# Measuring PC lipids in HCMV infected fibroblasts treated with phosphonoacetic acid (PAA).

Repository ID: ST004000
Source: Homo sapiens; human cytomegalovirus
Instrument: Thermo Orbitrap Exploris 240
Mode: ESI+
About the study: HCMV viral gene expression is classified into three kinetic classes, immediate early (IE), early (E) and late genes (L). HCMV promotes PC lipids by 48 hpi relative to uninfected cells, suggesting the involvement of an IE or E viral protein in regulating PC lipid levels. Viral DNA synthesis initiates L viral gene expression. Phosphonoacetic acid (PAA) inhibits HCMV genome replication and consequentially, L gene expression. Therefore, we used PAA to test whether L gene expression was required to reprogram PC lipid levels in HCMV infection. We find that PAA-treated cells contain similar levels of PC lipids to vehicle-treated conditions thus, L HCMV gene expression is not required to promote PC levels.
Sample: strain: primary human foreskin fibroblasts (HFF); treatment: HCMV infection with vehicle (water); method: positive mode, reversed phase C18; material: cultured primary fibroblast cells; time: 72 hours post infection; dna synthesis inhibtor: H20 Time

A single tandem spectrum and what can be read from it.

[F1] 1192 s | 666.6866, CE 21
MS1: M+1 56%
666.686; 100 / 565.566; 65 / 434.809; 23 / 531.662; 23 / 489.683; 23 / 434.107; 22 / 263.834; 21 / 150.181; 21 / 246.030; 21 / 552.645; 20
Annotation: Reads as inorganic or metal-containing ion.
